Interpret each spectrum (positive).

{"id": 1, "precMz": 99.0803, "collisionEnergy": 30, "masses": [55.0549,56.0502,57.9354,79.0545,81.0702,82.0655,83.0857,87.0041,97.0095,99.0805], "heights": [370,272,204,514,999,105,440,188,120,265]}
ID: C6H11O+; most likely C6H10O as [M+H]+. No structure assigned. The spectrum may be mixed. RT = 0.6 min

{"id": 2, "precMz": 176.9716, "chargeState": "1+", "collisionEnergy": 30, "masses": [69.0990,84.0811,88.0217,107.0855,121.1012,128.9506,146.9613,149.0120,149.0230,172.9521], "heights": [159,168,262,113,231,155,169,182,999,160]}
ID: Likely inorganic or metal-containing ion. A better scan would help confirm this. Estimated probability 0.78. RT = 0.6 min

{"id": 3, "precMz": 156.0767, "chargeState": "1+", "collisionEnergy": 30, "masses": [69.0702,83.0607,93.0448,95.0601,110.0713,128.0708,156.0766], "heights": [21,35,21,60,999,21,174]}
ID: Likely histidine, NC(Cc1c[nH]cn1)C(=O)O (C6H9N3O2, [M+H]+). Class: Carboxylic acids and derivatives. Estimated probability 0.89. RT = 1.0 min.
Structure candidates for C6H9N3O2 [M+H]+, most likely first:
histidine, NC(Cc1c[nH]cn1)C(=O)O 0.89
none of these 0.11
Peak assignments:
156.0766: precursor
110.0713: C5H8N3+ histidine immonium
95.0601: C5H7N2+

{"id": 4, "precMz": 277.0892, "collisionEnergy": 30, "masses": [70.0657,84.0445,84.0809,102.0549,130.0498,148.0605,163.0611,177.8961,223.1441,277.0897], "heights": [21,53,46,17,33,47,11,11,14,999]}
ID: By mass alone: 148.0605 C5H10NO4+, 130.0498 C5H8NO3+, 102.0549 C4H8NO2+, 84.0809 C5H10N+, 84.0445 C4H6NO+, 70.0657 C4H8N+. Often a marker: 84.0809 (lysine or pipecolate immonium), 84.0445 (glutamate or glutamine fragment), 70.0657 (proline immonium); isomers are possible. Formula: undetermined. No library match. RT = 1.0 min

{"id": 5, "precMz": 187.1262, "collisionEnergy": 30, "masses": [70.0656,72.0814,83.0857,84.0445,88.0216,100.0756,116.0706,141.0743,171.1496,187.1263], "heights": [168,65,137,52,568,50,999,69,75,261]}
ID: Ion formula probably C9H19N2S+. The spectrum may be mixed. RT = 1.0 min

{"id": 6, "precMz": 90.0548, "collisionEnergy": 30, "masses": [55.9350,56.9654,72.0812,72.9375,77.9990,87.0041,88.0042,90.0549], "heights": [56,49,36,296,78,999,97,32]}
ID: The ion is C3H8NO2+. Some main peaks are unassigned, so the spectrum may be mixed. RT = 1.0 min

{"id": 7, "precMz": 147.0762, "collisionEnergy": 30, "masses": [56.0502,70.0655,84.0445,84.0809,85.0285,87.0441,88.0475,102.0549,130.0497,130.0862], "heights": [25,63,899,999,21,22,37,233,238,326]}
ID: The ion is C5H11N2O3+. Estimated probability 1.00. The spectrum may be mixed. RT = 1.0 min.
Peak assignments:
130.0497: C5H8NO3+
102.0549: C4H8NO2+
84.0445: C4H6NO+
70.0655: C4H8N+

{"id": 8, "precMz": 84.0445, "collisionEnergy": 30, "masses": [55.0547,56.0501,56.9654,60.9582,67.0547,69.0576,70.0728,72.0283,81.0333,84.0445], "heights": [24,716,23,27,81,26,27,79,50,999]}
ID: C4H6NO+; most likely C4H5NO as [M+H]+. No structure assigned. A better scan would help confirm this. Estimated probability 0.75. The spectrum may be mixed. RT = 1.1 min.
Peak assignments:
84.0445: precursor
56.0501: C3H6N+

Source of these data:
Acquired on: Thermo Scientific Q Exactive Plus
